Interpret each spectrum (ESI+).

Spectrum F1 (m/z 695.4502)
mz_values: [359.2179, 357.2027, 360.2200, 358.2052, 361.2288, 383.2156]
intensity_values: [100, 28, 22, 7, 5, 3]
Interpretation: Best ion formula, uncertain: C40H64NaO8+. Retention time: 346 s.

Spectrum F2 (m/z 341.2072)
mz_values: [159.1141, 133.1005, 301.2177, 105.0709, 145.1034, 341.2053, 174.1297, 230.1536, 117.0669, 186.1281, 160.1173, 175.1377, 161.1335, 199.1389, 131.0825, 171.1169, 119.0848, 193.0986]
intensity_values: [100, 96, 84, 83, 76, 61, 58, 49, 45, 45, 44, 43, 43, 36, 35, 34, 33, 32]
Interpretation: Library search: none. No formula scored well. By mass alone: 171.1169 C13H15+. Retention time: 357 s.

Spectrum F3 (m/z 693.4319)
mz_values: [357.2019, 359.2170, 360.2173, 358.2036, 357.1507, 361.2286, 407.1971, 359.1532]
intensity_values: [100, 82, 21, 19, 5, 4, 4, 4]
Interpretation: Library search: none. Ranked ion formulas (unconfirmed): C37H61N2O10+ 0.17. Retention time: 332 s.

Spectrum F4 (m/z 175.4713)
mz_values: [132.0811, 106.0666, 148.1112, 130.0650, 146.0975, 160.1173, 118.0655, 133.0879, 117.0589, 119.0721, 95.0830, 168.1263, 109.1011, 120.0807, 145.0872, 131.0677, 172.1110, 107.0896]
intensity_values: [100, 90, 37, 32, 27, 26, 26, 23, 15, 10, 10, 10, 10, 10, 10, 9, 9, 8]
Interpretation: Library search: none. No formula scored well. Retention time: 321 s.

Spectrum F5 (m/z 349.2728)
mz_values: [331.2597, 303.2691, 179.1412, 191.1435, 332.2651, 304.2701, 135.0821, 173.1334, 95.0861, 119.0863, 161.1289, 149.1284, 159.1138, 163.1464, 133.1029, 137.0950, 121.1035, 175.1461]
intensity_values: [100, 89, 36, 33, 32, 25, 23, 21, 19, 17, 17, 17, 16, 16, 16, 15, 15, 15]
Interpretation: Best ion formula, uncertain: C22H37O3+. This spectrum alone may not be enough to confirm it. Retention time: 344 s.

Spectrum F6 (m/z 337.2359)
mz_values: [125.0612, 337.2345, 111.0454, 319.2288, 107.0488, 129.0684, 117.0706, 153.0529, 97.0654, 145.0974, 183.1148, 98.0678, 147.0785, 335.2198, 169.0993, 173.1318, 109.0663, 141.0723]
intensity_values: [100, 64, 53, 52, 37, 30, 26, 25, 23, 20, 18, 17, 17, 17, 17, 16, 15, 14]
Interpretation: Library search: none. No formula scored well. By mass alone: 145.0974 C6H13N2O2+, 117.0706 C9H9+, 97.0654 C6H9O+. Retention time: 343 s.

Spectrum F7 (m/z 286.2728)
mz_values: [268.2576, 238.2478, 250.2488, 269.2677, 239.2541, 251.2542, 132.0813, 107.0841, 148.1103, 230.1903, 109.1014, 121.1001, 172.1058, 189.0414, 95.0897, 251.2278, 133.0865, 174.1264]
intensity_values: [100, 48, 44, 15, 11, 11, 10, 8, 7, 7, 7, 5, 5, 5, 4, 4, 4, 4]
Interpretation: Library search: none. No formula scored well. Retention time: 322 s.

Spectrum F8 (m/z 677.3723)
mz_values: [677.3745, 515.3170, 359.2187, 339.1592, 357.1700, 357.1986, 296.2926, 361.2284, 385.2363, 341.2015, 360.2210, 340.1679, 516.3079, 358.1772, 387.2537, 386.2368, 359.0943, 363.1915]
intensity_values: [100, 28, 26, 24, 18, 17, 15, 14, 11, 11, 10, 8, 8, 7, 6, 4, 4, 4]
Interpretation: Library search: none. No formula scored well. Retention time: 356 s.

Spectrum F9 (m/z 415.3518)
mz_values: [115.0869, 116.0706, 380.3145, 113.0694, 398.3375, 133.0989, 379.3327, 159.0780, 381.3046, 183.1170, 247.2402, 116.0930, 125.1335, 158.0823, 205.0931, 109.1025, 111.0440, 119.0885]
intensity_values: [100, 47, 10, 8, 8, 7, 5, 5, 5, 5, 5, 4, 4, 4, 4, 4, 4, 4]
ann: ["C5H11N2O+", "C5H10NO2+", null, null, null, null, "C23H43N2O2+", null, null, "C14H15+", null, null, "C9H17+", "C7H12NO3+", null, null, "C6H7O2+", null]
Interpretation: Best ion formula, uncertain: C23H47N2O4+. Confidence 0.55. Retention time: 350 s.

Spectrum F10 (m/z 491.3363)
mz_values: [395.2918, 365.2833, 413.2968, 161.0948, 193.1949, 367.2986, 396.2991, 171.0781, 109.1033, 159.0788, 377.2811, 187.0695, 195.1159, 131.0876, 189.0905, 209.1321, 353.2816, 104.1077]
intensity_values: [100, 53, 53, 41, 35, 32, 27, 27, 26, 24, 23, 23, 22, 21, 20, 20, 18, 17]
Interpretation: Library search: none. No formula scored well. By mass alone: 104.1077 C5H14NO+. Possible markers: 104.1077 (choline). Retention time: 350 s.

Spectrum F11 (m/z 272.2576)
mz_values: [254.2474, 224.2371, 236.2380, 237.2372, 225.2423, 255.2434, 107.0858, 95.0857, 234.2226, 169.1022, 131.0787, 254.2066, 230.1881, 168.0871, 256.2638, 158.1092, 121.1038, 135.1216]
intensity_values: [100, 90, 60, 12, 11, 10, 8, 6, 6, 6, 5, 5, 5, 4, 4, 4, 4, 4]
ann: ["C16H32NO+", "C15H30N+", "C16H30N+", null, null, null, "C8H11+", "C7H11+", null, null, null, null, null, null, null, null, null, null]
Interpretation: Ion C16H34NO2+, likely [M+H]+ of C16H33NO2; structure open. Confidence 0.71. Retention time: 308 s.

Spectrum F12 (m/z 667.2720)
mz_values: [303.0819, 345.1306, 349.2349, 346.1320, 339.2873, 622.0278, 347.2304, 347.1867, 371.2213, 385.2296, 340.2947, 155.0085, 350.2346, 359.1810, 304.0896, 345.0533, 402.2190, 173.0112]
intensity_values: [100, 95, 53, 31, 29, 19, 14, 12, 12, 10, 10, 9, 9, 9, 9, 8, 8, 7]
ann: [null, "C17H22NaO6+", "C19H34NaO4+", null, null, null, null, "C20H27O5+", "C23H31O4+", null, null, null, null, "C28H23+", null, null, null, null]
Interpretation: Best ion formula, uncertain: C34H44NaO12+. Confidence 0.52. Retention time: 363 s.

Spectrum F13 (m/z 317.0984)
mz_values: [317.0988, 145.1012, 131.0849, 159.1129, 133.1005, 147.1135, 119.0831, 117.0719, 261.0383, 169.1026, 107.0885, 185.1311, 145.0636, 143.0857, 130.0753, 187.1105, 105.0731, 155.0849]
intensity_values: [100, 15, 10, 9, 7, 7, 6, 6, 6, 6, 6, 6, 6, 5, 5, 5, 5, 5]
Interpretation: Best ion formula, uncertain: C15H18NaO6+. Another ion of the same compound would help confirm this. Retention time: 325 s.

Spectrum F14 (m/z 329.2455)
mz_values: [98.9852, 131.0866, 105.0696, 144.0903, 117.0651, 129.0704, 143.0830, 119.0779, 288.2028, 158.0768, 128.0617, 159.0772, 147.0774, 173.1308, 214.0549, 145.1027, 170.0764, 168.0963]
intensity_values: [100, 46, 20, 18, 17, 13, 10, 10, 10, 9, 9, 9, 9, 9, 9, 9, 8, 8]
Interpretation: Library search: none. No formula scored well. By mass alone: 129.0704 C10H9+, 105.0696 C8H9+. Retention time: 308 s.

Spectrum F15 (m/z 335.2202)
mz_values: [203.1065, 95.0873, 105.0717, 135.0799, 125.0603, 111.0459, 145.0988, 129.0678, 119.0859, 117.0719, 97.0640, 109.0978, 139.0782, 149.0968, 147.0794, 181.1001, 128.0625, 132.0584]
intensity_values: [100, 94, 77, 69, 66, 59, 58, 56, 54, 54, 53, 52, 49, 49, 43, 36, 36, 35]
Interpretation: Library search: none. No formula scored well. By mass alone: 125.0603 C7H9O2+, 119.0859 C9H11+. Retention time: 324 s.

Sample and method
Source given for the study: Coral
MS platform: Q Exactive
Study design: Non-targeted metabolomics of coral fractions separated into mitochondria and algal symbiont organelle preparations. Samples include whole coral, mitochondrial and symbiont fractions, some at several time points (T1, T2, T4, T16).
Dataset: Coral Organelles
Repository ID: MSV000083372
